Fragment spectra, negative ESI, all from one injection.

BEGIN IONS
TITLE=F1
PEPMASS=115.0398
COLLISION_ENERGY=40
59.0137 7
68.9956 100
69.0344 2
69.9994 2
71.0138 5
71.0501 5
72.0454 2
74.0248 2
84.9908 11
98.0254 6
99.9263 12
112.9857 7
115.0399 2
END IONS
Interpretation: Ion C5H7O3-, likely [M-H]- of C5H8O3; structure open. Much of the strong signal is not assigned to this ion. The spectrum may be mixed. It comes off at 149 s.

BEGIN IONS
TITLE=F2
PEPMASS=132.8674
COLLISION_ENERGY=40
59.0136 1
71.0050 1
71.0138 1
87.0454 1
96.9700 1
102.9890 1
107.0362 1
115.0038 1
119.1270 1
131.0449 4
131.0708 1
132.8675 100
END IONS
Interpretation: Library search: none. No formula scored well. It comes off at 152 s.

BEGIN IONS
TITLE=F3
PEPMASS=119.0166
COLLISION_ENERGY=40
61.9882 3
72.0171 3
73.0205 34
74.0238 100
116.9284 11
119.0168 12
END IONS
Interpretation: Best ion formula, uncertain: C4H7O2S-. This spectrum alone may not be enough to confirm it. Much of the strong signal is not assigned to this ion. It comes off at 154 s.

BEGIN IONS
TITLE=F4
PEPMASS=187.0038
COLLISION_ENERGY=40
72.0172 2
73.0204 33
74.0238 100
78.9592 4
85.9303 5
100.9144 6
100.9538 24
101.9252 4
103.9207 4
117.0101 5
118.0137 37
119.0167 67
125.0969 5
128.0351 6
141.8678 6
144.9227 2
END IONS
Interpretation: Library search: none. No formula scored well. It comes off at 154 s.

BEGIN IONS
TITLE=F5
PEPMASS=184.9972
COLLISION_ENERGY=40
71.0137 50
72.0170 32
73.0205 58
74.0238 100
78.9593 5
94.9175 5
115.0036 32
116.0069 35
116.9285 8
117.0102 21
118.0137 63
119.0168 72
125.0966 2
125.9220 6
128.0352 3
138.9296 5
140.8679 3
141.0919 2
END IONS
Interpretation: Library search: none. No formula scored well. It comes off at 155 s.

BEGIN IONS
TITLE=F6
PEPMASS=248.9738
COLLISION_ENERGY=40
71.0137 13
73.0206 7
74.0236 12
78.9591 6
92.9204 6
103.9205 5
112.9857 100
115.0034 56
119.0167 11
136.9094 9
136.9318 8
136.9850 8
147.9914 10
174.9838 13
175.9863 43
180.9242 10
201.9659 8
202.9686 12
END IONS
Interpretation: Likely inorganic or metal-containing ion. The spectrum may be mixed. It comes off at 155 s.

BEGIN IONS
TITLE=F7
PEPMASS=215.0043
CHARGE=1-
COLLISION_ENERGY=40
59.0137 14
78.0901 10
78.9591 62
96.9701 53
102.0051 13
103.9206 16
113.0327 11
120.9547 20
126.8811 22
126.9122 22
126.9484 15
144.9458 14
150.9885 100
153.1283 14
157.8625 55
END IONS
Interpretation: Likely inorganic or metal-containing ion. It comes off at 157 s.

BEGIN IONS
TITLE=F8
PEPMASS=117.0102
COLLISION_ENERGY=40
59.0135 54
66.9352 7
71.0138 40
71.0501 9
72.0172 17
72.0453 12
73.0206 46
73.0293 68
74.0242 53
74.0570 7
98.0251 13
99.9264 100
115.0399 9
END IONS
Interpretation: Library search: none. No formula scored well. Precursor loses CO2 to 73.0206. The spectrum may be mixed. It comes off at 159 s.

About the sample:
Species: Caenorhabditis elegans
Sample metadata: fraction: 4.5-5 min; method: negative mode; treatment: heat shock; fractionation: fraction 4.5-5 min
Title: Heatshock response of C. elegans using IROA (II)
